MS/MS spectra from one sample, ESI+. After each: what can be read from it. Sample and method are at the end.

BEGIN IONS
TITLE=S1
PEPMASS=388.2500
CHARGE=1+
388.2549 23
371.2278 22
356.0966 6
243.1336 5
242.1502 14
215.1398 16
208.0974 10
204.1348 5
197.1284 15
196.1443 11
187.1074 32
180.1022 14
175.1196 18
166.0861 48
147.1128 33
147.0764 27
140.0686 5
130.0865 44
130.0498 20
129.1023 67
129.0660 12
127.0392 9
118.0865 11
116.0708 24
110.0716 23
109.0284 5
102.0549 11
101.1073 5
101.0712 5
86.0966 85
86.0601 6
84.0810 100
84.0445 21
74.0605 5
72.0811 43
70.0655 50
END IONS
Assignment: Low-mass fragments fit 147.1128 C6H15N2O2+, 147.0764 C5H11N2O3+, 130.0865 C6H12NO2+, 130.0498 C5H8NO3+, 129.0660 C5H9N2O2+, 118.0865 C5H12NO2+, 116.0708 C5H10NO2+, 102.0549 C4H8NO2+, 101.1073 C5H13N2+, 101.0712 C4H9N2O+, 86.0966 C5H12N+, 86.0601 C4H8NO+, 84.0810 C5H10N+, 84.0445 C4H6NO+, 74.0605 C3H8NO+, 72.0811 C4H10N+, 70.0655 C4H8N+. Formula: undetermined. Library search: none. RT = 0.4 min

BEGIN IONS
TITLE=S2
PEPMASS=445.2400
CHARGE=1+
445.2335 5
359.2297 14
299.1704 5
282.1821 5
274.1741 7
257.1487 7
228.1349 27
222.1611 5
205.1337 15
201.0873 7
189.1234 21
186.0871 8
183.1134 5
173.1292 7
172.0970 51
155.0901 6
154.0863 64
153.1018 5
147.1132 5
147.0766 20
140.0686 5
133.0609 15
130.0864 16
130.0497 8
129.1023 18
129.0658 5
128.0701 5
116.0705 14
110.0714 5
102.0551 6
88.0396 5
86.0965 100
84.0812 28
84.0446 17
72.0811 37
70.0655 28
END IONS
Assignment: Low-mass fragments fit 147.0766 C5H11N2O3+, 130.0497 C5H8NO3+, 116.0705 C5H10NO2+, 102.0551 C4H8NO2+, 88.0396 C3H6NO2+, 86.0965 C5H12N+, 84.0812 C5H10N+, 84.0446 C4H6NO+, 72.0811 C4H10N+, 70.0655 C4H8N+. Formula: undetermined. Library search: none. RT = 0.6 min

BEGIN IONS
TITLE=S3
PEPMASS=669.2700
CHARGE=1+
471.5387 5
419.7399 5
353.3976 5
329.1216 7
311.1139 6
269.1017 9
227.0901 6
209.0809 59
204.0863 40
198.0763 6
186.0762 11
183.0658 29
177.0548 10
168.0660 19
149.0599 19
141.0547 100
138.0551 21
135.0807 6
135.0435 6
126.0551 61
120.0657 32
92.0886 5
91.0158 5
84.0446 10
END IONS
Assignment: Low-mass fragments fit 168.0660 C8H10NO3+, 120.0657 C4H10NO3+, 84.0446 C4H6NO+. Ranked ion formulas (unconfirmed): C27H45N2O17+ 0.28. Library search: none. RT = 0.6 min

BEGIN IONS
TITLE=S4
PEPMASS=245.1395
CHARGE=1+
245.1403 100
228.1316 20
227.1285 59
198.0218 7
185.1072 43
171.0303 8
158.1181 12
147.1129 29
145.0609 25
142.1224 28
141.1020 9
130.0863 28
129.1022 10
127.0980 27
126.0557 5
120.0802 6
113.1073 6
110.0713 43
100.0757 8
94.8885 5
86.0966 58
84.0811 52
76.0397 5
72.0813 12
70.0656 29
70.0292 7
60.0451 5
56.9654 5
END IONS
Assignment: Mass differences fit H2O to 227.1285. Ranked ion formulas (unconfirmed): C13H17N4O+ 0.61. The first would be C13H16N4O as [M+H]+. If C13H17N4O+: assigned ions: 227.1285 C13H15N4+, 185.1072 C12H13N2+, 141.1020 C7H13N2O+, 129.1022 C6H13N2O+, 127.0980 C5H11N4+, 120.0802 C8H10N+, 113.1073 C6H13N2+, 110.0713 C5H8N3+, 100.0757 C5H10NO+, 86.0966 C5H12N+, 84.0811 C5H10N+, 72.0813 C4H10N+, 70.0656 C4H8N+, 70.0292 C3H4NO+, 60.0451 C2H6NO+. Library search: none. RT = 1.1 min

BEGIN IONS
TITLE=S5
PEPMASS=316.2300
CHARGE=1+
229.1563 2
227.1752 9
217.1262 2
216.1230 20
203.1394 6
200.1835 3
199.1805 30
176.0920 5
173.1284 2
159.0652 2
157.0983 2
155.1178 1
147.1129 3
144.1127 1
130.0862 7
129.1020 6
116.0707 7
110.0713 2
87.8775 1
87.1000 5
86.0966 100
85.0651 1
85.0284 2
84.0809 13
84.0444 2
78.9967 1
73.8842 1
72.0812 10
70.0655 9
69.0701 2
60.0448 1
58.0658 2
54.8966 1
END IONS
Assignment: Low-mass fragments fit 116.0707 C5H10NO2+, 86.0966 C5H12N+, 84.0809 C5H10N+, 72.0812 C4H10N+, 70.0655 C4H8N+. Formula: undetermined. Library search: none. RT = 1.4 min

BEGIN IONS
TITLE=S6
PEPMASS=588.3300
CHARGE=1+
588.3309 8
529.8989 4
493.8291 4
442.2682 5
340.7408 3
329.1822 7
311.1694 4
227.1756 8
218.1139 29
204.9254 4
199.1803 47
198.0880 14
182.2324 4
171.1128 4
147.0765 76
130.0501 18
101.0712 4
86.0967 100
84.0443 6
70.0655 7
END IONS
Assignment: Low-mass fragments fit 147.0765 C5H11N2O3+, 130.0501 C5H8NO3+, 86.0967 C5H12N+, 84.0443 C4H6NO+, 70.0655 C4H8N+. Formula: undetermined. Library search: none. RT = 1.4 min

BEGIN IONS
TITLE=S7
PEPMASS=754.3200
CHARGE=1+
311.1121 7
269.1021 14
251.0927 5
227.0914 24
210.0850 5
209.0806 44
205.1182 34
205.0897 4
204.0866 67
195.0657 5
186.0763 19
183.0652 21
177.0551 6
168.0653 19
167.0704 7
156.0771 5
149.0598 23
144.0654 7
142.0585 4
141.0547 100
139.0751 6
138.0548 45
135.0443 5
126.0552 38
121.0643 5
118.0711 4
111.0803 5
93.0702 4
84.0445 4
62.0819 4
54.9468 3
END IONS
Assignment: Low-mass fragments fit 144.0654 C6H10NO3+, 126.0552 C6H8NO2+. Ranked ion formulas (unconfirmed): C43H48NO11+ 0.15. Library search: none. RT = 1.5 min

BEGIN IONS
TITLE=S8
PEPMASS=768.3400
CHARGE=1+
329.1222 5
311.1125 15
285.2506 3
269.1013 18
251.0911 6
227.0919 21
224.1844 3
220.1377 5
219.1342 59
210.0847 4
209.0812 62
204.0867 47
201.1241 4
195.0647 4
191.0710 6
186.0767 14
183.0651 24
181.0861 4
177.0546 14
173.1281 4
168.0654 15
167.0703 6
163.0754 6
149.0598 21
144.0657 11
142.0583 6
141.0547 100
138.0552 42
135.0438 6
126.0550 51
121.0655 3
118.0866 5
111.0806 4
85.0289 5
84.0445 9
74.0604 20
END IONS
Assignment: Low-mass fragments fit 144.0657 C6H10NO3+, 84.0445 C4H6NO+, 74.0604 C3H8NO+. Formula: undetermined. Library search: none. RT = 1.6 min

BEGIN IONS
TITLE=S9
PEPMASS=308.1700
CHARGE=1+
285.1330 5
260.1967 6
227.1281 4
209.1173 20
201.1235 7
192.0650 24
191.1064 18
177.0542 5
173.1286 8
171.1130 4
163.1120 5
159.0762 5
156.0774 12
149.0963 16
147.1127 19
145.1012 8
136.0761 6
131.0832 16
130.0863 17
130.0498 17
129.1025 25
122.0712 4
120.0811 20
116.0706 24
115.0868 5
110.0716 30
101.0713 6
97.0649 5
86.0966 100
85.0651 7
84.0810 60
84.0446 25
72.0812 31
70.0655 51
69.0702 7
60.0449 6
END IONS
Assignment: Low-mass fragments fit 147.1127 C6H15N2O2+, 136.0761 C8H10NO+, 130.0498 C5H8NO3+, 129.1025 C6H13N2O+, 120.0811 C8H10N+, 116.0706 C5H10NO2+, 115.0868 C5H11N2O+, 101.0713 C4H9N2O+, 86.0966 C5H12N+, 85.0651 C5H9O+, 84.0810 C5H10N+, 84.0446 C4H6NO+, 72.0812 C4H10N+, 70.0655 C4H8N+, 69.0702 C5H9+, 60.0449 C2H6NO+. Ranked ion formulas (unconfirmed): C13H26NO7+ 0.46. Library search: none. RT = 1.8 min

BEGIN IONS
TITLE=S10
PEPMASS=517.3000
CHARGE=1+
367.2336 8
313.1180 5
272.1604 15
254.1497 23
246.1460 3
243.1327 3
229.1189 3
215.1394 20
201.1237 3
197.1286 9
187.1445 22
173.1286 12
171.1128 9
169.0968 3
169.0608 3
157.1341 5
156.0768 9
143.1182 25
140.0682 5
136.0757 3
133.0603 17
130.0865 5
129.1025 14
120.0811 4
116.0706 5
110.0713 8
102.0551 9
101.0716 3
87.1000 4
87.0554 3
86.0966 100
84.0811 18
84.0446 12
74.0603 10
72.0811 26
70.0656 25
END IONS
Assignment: Low-mass fragments fit 156.0768 C6H10N3O2+, 143.1182 C7H15N2O+, 130.0865 C6H12NO2+, 129.1025 C6H13N2O+, 102.0551 C4H8NO2+, 86.0966 C5H12N+, 84.0811 C5H10N+, 84.0446 C4H6NO+, 74.0603 C3H8NO+, 72.0811 C4H10N+, 70.0656 C4H8N+. Formula: undetermined. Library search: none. RT = 1.9 min

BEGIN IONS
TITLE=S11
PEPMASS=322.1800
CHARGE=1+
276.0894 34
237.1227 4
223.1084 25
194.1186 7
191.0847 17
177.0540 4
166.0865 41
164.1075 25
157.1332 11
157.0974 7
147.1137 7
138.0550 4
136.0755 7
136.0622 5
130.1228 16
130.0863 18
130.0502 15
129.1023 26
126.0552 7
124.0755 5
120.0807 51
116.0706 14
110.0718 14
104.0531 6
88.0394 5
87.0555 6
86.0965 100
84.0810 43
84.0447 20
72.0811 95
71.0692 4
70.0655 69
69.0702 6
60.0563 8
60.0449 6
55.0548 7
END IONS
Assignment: Ranked ion formulas (unconfirmed): C21H24NO2+ 0.83. The first would be C21H23NO2 as [M+H]+. If C21H24NO2+: fragments: 194.1186 C11H16NO2+, 191.0847 C15H11+, 166.0865 C9H12NO2+, 164.1075 C10H14NO+, 138.0550 C7H8NO2+, 136.0755 C8H10NO+, 130.1228 C7H16NO+, 130.0863 C6H12NO2+, 126.0552 C6H8NO2+, 124.0755 C7H10NO+, 120.0807 C8H10N+, 116.0706 C5H10NO2+, 88.0394 C3H6NO2+, 86.0965 C5H12N+, 84.0810 C5H10N+, 84.0447 C4H6NO+, 72.0811 C4H10N+, 70.0655 C4H8N+, 69.0702 C5H9+, 60.0449 C2H6NO+, 55.0548 C4H7+. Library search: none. RT = 2.0 min

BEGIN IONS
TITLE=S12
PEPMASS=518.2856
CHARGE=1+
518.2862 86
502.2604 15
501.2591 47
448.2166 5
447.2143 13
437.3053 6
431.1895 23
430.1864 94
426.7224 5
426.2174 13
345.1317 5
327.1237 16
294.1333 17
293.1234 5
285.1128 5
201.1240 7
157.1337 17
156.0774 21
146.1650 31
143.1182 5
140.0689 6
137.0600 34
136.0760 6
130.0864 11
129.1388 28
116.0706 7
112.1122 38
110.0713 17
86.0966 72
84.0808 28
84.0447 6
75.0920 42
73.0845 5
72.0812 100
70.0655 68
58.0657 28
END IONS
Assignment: Mass differences fit NH3 to 501.2591. Ranked ion formulas (unconfirmed): C27H40N3O7+ 0.66. If C27H40N3O7+: peaks explained: 501.2591 C27H37N2O7+, 447.2143 C23H31N2O7+, 430.1864 C23H28NO7+, 327.1237 C19H19O5+, 294.1333 C15H20NO5+, 285.1128 C17H17O4+, 201.1240 C9H17N2O3+, 157.1337 C8H17N2O+, 156.0774 C6H10N3O2+, 146.1650 C7H20N3+, 143.1182 C7H15N2O+, 137.0600 C8H9O2+, 136.0760 C8H10NO+, 130.0864 C6H12NO2+, 129.1388 C7H17N2+, 116.0706 C5H10NO2+, 112.1122 C7H14N+, 110.0713 C5H8N3+, 86.0966 C5H12N+, 84.0808 C5H10N+, 84.0447 C4H6NO+, 75.0920 C3H11N2+, 72.0812 C4H10N+, 70.0655 C4H8N+, 58.0657 C3H8N+. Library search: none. RT = 2.2 min

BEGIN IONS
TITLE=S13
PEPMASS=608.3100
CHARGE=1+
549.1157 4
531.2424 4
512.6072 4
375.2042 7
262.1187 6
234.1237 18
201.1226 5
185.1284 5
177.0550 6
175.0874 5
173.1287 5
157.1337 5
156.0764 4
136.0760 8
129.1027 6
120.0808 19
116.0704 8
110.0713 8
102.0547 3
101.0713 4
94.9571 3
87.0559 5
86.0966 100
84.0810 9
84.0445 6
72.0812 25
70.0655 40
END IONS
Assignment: Low-mass fragments fit 136.0760 C8H10NO+, 129.1027 C6H13N2O+, 120.0808 C8H10N+, 116.0704 C5H10NO2+, 87.0559 C3H7N2O+, 86.0966 C5H12N+, 84.0810 C5H10N+, 84.0445 C4H6NO+, 72.0812 C4H10N+, 70.0655 C4H8N+. Formula: undetermined. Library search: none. RT = 2.2 min

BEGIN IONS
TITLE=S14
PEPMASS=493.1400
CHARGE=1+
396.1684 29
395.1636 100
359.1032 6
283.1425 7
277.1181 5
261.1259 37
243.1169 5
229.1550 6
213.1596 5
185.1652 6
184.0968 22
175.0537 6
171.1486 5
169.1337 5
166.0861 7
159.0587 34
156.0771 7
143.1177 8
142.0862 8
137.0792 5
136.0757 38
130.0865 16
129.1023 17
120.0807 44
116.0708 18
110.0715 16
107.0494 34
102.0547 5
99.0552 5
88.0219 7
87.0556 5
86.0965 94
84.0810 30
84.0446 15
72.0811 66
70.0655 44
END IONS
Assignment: Mass differences fit H3PO4 to 395.1636. Low-mass fragments fit 120.0807 C8H10N+, 116.0708 C5H10NO2+, 107.0494 C7H7O+, 99.0552 C4H7N2O+, 87.0556 C3H7N2O+, 86.0965 C5H12N+, 84.0810 C5H10N+, 84.0446 C4H6NO+, 72.0811 C4H10N+, 70.0655 C4H8N+. Ranked ion formulas (unconfirmed): C21H27N4O6P2+ 0.12. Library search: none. RT = 2.4 min

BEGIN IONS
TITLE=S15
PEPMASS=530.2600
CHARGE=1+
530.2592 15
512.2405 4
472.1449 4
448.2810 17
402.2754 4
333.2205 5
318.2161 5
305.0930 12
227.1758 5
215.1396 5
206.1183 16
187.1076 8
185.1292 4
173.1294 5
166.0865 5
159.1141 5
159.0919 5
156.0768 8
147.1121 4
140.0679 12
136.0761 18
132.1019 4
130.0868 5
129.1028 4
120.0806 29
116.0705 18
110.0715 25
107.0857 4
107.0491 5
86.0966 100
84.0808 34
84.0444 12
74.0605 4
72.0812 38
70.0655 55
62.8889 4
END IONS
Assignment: Low-mass fragments fit 159.0919 C10H11N2+, 136.0761 C8H10NO+, 130.0868 C6H12NO2+, 120.0806 C8H10N+, 116.0705 C5H10NO2+, 86.0966 C5H12N+, 84.0808 C5H10N+, 84.0444 C4H6NO+, 72.0812 C4H10N+, 70.0655 C4H8N+. Formula: undetermined. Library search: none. RT = 2.8 min

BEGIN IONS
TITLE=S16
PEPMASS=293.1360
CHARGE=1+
293.1357 100 C14H22NaO5+ (precursor)
276.2032 2
275.2002 10
257.1897 2
231.1359 2 C13H20NaO2+ loss of CH2O3
223.1343 2 C13H19O3+ loss of CH3NaO2
177.1273 2 C12H17O+
152.1153 2
151.1119 11 C10H15O+
149.0960 2 C10H13O+
147.1165 2 C11H15+
145.1011 2 C11H13+
137.0962 2 C9H13O+
133.1013 3 C10H13+
131.0857 3 C10H11+
125.0960 2 C8H13O+
123.0805 3 C8H11O+
121.1013 3 C9H13+
119.0858 4 C9H11+
109.1014 3 C8H13+
109.0647 2 C7H9O+
107.0856 3 C8H11+
105.0703 4 C8H9+
97.0649 3 C6H9O+
95.0857 9 C7H11+
95.0491 5 C6H7O+
93.0701 5 C7H9+
91.0545 4 C7H7+
85.0649 2 C5H9O+
83.0858 2 C6H11+
81.0701 5 C6H9+
79.0545 3 C6H7+
69.0702 2 C5H9+
67.0546 4 C5H7+
57.0704 2 C4H9+
55.0548 3 C4H7+
END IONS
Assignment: C14H22NaO5+; most likely C14H22O5 as [M+Na]+. No structure assigned. Confidence 0.74. RT = 3.2 min

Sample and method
Sample origin: Mus musculus
Instrument: Q Exactive
Study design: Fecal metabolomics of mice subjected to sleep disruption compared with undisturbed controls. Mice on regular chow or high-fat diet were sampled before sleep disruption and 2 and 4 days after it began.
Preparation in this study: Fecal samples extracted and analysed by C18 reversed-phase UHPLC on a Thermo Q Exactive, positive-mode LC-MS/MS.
This injection: treatment: sleep disruption; material: feces; strain: C57BL/6N; time: day 2 of sleep disruption; latitude and longitude as deposited: 42.06 N, 87.67 W; medium: regular chow diet; method: C18 RP UHPLC, Q Exactive, positive mode
Dataset: ONR MouseStudy
Keywords: Sleep Disruption
Repository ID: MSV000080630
